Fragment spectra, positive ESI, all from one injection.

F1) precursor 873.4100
LARGE, 25-100%:
86.0966 [C5H12N+], 70.0655 [C4H8N+]
MEDIUM, 5-25%:
72.0811 [C4H10N+], 215.1393 [C10H19N2O3+], 158.0451 [C6H8NO4+], 120.0810 [C8H10N+], 388.0988, 231.0616 [C8H11N2O6+], 201.1244, 203.0671, 88.0394 [C3H6NO2+], 84.0809 [C5H10N+], 101.0711 [C4H9N2O+]
SMALL, 0-5%:
130.0500 [C5H8NO3+]
What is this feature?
Best ion formula, uncertain: C42H58N8NaO11+. This ion alone may not settle the call. Estimated probability 0.67. It comes off at 3.7 min.

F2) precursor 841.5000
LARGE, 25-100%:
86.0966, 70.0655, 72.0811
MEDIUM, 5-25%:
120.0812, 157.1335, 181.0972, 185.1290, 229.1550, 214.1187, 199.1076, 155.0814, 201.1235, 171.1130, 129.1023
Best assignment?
By mass alone: 171.1130 C8H15N2O2+, 120.0812 C8H10N+, 86.0966 C5H12N+, 72.0811 C4H10N+, 70.0655 C4H8N+. It comes off at 3.7 min.

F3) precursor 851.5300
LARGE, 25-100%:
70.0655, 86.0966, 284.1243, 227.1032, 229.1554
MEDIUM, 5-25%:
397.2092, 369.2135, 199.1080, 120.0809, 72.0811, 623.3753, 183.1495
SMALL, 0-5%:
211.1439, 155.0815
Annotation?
By mass alone: 120.0809 C8H10N+, 86.0966 C5H12N+, 72.0811 C4H10N+, 70.0655 C4H8N+. It comes off at 3.7 min.

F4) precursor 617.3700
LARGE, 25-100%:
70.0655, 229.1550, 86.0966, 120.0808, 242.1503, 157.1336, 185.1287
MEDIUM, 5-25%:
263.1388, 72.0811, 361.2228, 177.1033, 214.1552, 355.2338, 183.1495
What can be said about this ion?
By mass alone: 157.1336 C8H17N2O+, 120.0808 C8H10N+, 86.0966 C5H12N+, 72.0811 C4H10N+, 70.0655 C4H8N+. Tentative formulas, best first: C36H49N4O5+ 0.08. It comes off at 3.8 min.

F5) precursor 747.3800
LARGE, 25-100%:
86.0966 [C5H12N+], 70.0655 [C4H8N+], 120.0809 [C8H10N+], 325.1875, 212.1033 [C9H14N3O3+]
MEDIUM, 5-25%:
308.1594, 183.1496 [C10H19N2O+], 195.0762 [C9H11N2O3+], 72.0810 [C4H10N+], 211.1441 [C11H19N2O2+], 217.1183 [C9H17N2O4+], 266.1502 [C13H20N3O3+], 159.0921 [C10H11N2+], 215.1396 [C10H19N2O3+]
Which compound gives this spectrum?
Ion C38H51N8O8+, likely [M+H]+ of C38H50N8O8; structure open. Likely class: Polypeptides. Estimated probability 0.80. It comes off at 3.8 min.

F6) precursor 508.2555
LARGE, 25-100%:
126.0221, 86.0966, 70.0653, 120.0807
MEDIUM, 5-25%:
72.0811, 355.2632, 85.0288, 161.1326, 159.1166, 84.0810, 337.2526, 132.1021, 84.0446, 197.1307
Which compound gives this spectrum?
By mass alone: 161.1326 C12H17+, 159.1166 C12H15+, 132.1021 C6H14NO2+, 120.0807 C8H10N+, 86.0966 C5H12N+, 85.0288 C4H5O2+, 84.0810 C5H10N+, 84.0446 C4H6NO+, 72.0811 C4H10N+, 70.0653 C4H8N+. It comes off at 3.8 min.

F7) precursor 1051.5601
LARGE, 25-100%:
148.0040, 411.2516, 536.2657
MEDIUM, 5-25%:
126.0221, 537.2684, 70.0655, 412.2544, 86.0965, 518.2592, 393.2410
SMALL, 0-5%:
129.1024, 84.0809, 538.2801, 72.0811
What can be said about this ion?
By mass alone: 86.0965 C5H12N+, 70.0655 C4H8N+. It comes off at 3.8 min.

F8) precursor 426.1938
LARGE, 25-100%:
165.0912 [C10H13O2+]
MEDIUM, 5-25%:
301.1794 [C19H25O3+], 203.1066 [C13H15O2+], 283.1694 [C19H23O2+], 126.0220 [C2H8NO3S+], 86.0966 [C5H12N+], 177.0913 [C11H13O2+], 208.0635 [C7H14NO4S+], 426.1958 [precursor], 149.0964 [C10H13O+], 189.0911 [C12H13O2+], 166.0943, 97.1015 [C7H13+], 305.1738 [C18H25O4+]
Best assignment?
Ion C21H32NO6S+, likely [M+H]+ of C21H31NO6S; structure open. Estimated probability 0.82. It comes off at 3.9 min.

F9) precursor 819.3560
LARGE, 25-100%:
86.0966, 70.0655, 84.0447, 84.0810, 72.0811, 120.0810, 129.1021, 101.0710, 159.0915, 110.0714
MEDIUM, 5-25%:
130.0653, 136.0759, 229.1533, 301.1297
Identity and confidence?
By mass alone: 159.0915 C10H11N2+, 136.0759 C8H10NO+, 130.0653 C9H8N+, 120.0810 C8H10N+, 110.0714 C5H8N3+, 101.0710 C4H9N2O+, 86.0966 C5H12N+, 84.0810 C5H10N+, 84.0447 C4H6NO+, 72.0811 C4H10N+, 70.0655 C4H8N+. It comes off at 3.9 min.

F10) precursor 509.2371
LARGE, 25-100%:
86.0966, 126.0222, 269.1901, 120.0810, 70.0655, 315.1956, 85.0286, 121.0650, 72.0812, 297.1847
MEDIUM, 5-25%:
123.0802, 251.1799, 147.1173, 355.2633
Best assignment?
By mass alone: 147.1173 C11H15+, 121.0650 C8H9O+, 120.0810 C8H10N+, 86.0966 C5H12N+, 85.0286 C4H5O2+, 72.0812 C4H10N+, 70.0655 C4H8N+. It comes off at 4.0 min.

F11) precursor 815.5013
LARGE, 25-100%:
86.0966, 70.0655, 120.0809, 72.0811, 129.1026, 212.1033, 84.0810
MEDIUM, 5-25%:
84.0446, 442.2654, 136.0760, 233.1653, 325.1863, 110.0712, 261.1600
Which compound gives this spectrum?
By mass alone: 136.0760 C8H10NO+, 120.0809 C8H10N+, 110.0712 C5H8N3+, 86.0966 C5H12N+, 84.0810 C5H10N+, 84.0446 C4H6NO+, 72.0811 C4H10N+, 70.0655 C4H8N+. It comes off at 4.0 min.

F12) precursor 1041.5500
LARGE, 25-100%:
86.0966 [C5H12N+], 70.0655 [C4H8N+], 129.1022, 84.0811 [C5H10N+], 72.0812 [C4H10N+], 187.1072 [C8H15N2O3+]
MEDIUM, 5-25%:
120.0809 [C8H10N+], 84.0446 [C4H6NO+], 183.1496 [C10H19N2O+], 104.0530, 110.0714 [C5H8N3+], 211.1447 [C11H19N2O2+], 195.1131 [C10H15N2O2+], 126.0553 [C6H8NO2+]
Annotation?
Best ion formula, uncertain: C52H73N12O11+. Estimated probability 0.52. It comes off at 4.0 min.

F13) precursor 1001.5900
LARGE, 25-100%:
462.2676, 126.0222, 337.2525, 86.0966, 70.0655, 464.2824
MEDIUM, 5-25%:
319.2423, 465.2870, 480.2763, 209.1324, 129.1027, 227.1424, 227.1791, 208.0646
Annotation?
By mass alone: 86.0966 C5H12N+, 70.0655 C4H8N+. It comes off at 4.1 min.

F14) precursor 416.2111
LARGE, 25-100%:
88.0394 [C3H6NO2+], 122.0271 [C3H8NO2S+]
MEDIUM, 5-25%:
135.0806 [C9H11O+], 163.0755 [C10H11O2+], 95.0856 [C7H11+], 93.0700 [C7H9+], 117.0701 [C9H9+], 121.0650 [C8H9O+], 107.0491 [C7H7O+], 277.1796 [C17H25O3+], 91.0543 [C7H7+], 119.0857 [C9H11+], 145.0650 [C10H9O+]
SMALL, 0-5%:
193.1229 [C12H17O2+]
Which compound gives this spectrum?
Ion C20H34NO6S+, likely [M+H]+ of C20H33NO6S; structure open. Estimated probability 0.77. It comes off at 4.2 min.

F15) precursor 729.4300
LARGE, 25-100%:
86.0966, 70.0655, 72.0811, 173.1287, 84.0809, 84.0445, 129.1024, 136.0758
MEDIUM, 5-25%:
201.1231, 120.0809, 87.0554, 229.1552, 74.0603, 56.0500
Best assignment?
By mass alone: 173.1287 C8H17N2O2+, 136.0758 C8H10NO+, 120.0809 C8H10N+, 87.0554 C3H7N2O+, 86.0966 C5H12N+, 84.0809 C5H10N+, 84.0445 C4H6NO+, 74.0603 C3H8NO+, 72.0811 C4H10N+, 70.0655 C4H8N+, 56.0500 C3H6N+. It comes off at 4.2 min.

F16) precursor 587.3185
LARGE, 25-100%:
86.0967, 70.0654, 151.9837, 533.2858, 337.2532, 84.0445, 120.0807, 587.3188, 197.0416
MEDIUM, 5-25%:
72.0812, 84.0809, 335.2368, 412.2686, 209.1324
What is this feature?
Mass differences fit 3 H2O to 533.2858. By mass alone: 120.0807 C8H10N+, 86.0967 C5H12N+, 84.0809 C5H10N+, 84.0445 C4H6NO+, 72.0812 C4H10N+, 70.0654 C4H8N+. Tentative formulas, best first: C29H51N2O6S2+ 0.44. It comes off at 4.2 min.

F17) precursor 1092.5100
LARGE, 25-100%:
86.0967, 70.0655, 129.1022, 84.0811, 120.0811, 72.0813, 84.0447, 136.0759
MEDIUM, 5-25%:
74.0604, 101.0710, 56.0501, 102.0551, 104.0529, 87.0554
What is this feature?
By mass alone: 136.0759 C8H10NO+, 120.0811 C8H10N+, 102.0551 C4H8NO2+, 101.0710 C4H9N2O+, 87.0554 C3H7N2O+, 86.0967 C5H12N+, 84.0811 C5H10N+, 84.0447 C4H6NO+, 74.0604 C3H8NO+, 72.0813 C4H10N+, 70.0655 C4H8N+, 56.0501 C3H6N+. It comes off at 4.2 min.

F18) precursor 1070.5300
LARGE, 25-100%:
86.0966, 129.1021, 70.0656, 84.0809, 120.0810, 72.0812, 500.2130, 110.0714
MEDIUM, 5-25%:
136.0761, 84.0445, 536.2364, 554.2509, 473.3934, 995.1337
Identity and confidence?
By mass alone: 136.0761 C8H10NO+, 120.0810 C8H10N+, 110.0714 C5H8N3+, 86.0966 C5H12N+, 84.0809 C5H10N+, 84.0445 C4H6NO+, 72.0812 C4H10N+, 70.0656 C4H8N+. It comes off at 4.3 min.

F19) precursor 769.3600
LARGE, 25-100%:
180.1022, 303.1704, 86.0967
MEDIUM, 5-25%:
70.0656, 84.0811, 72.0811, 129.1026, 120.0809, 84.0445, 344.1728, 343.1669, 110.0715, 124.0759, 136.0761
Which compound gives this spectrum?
By mass alone: 136.0761 C8H10NO+, 124.0759 C7H10NO+, 120.0809 C8H10N+, 110.0715 C5H8N3+, 86.0967 C5H12N+, 84.0811 C5H10N+, 84.0445 C4H6NO+, 72.0811 C4H10N+, 70.0656 C4H8N+. It comes off at 4.4 min.

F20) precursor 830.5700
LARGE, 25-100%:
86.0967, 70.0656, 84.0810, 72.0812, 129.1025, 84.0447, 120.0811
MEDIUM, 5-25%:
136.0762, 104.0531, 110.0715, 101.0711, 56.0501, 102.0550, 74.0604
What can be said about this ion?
By mass alone: 136.0762 C8H10NO+, 120.0811 C8H10N+, 110.0715 C5H8N3+, 102.0550 C4H8NO2+, 101.0711 C4H9N2O+, 86.0967 C5H12N+, 84.0810 C5H10N+, 84.0447 C4H6NO+, 74.0604 C3H8NO+, 72.0812 C4H10N+, 70.0656 C4H8N+, 56.0501 C3H6N+. It comes off at 4.4 min.

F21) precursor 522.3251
LARGE, 25-100%:
148.0042, 126.0222 [C2H8NO3S+], 486.2634
MEDIUM, 5-25%:
150.0588 [C5H12NO2S+], 159.1173 [C12H15+], 86.0967 [C5H12N+], 504.3151 [C29H46NO4S+ (loss of H2O)], 147.1165 [C11H15+], 95.0856 [C7H11+], 109.1015 [C8H13+], 161.1333 [C12H17+], 104.0531 [C4H10NS+], 379.2995 [C27H39O+], 199.1492 [C15H19+]
Annotation?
The ion is C29H48NO5S+. Likely class: Steroids and steroid derivatives. This scan alone may not settle the call. Estimated probability 0.91. It comes off at 4.5 min.

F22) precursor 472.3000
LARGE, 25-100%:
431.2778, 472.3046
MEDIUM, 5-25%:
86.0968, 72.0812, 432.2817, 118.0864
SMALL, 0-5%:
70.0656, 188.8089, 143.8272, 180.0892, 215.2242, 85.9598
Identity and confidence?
By mass alone: 118.0864 C5H12NO2+, 86.0968 C5H12N+, 72.0812 C4H10N+. It comes off at 4.5 min.

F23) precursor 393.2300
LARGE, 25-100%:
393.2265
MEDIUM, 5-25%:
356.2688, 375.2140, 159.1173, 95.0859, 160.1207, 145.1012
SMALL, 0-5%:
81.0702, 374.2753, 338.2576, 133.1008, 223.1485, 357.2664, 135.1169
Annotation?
By mass alone: 159.1173 C12H15+, 145.1012 C11H13+, 135.1169 C10H15+, 133.1008 C10H13+, 95.0859 C7H11+, 81.0702 C6H9+. It comes off at 4.5 min.

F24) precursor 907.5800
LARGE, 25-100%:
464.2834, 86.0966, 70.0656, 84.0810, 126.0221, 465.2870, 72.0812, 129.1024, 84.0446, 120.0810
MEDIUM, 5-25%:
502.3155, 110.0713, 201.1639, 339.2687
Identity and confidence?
By mass alone: 120.0810 C8H10N+, 110.0713 C5H8N3+, 86.0966 C5H12N+, 84.0810 C5H10N+, 84.0446 C4H6NO+, 72.0812 C4H10N+, 70.0656 C4H8N+. It comes off at 4.6 min.

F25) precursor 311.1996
LARGE, 25-100%:
311.2003 [precursor], 210.1407 [C16H18+•], 183.1171 [C14H15+]
MEDIUM, 5-25%:
275.1794 [C21H23+ (loss of 2 H2O)], 211.1472, 195.1171 [C15H15+], 293.1898 [C21H25O+ (loss of H2O)], 209.1337 [C16H17+]
SMALL, 0-5%:
169.1012 [C13H13+], 123.0803, 197.1324, 95.0855, 260.1558, 233.1326
What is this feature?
Best ion formula, uncertain: C21H27O2+. Estimated probability 0.77. It comes off at 4.6 min.

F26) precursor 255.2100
LARGE, 25-100%:
255.2108 [precursor]
MEDIUM, 5-25%:
224.1248, 215.1196, 159.1170 [C12H15+ (loss of C7H12)], 233.1301, 145.1013 [C11H13+], 147.1170 [C11H15+], 105.0701 [C8H9+], 173.1328 [C13H17+ (loss of C6H10)], 95.0854 [C7H11+], 81.0702 [C6H9+], 239.1796 [C18H23+ (loss of CH4)], 199.1483 [C15H19+ (loss of C4H8)], 206.1147
What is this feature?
The ion is C19H27+. Estimated probability 0.96. It comes off at 4.6 min.
Possible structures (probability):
- 0.17 Androsterone, CC12CCC3C(CCC4CC(O)CCC43C)C1CCC2=O as [M+H-2H2O]+
- 0.16 CC12CCCC1C1=CC=C3C=CCCC3(C)C1CC2 as [M+H]+
- 0.67 none of these

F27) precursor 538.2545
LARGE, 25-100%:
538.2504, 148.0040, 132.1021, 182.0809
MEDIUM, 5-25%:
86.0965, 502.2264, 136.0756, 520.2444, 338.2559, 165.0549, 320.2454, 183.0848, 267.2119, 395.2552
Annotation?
Mass differences fit H2O to 520.2444. By mass alone: 132.1021 C6H14NO2+, 86.0965 C5H12N+. It comes off at 4.7 min.

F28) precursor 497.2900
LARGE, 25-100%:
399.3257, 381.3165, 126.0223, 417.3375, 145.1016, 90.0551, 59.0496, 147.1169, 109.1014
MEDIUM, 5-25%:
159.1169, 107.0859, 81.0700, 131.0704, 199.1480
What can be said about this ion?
By mass alone: 159.1169 C12H15+, 147.1169 C11H15+, 145.1016 C11H13+, 131.0704 C6H11O3+, 109.1014 C8H13+, 107.0859 C8H11+, 90.0551 C3H8NO2+, 81.0700 C6H9+, 59.0496 C3H7O+. It comes off at 4.8 min.

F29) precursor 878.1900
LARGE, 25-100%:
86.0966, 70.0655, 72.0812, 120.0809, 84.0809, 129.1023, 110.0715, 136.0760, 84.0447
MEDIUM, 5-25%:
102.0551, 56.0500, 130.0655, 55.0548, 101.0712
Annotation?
By mass alone: 136.0760 C8H10NO+, 130.0655 C9H8N+, 120.0809 C8H10N+, 110.0715 C5H8N3+, 102.0551 C4H8NO2+, 101.0712 C4H9N2O+, 86.0966 C5H12N+, 84.0809 C5H10N+, 84.0447 C4H6NO+, 72.0812 C4H10N+, 70.0655 C4H8N+, 56.0500 C3H6N+, 55.0548 C4H7+. It comes off at 4.8 min.

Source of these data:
Organism or sample type: Mus musculus
Acquired on: Q Exactive
Sample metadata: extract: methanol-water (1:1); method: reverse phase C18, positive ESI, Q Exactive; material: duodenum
Dataset: ABX 3D Mouse Plates 1-16
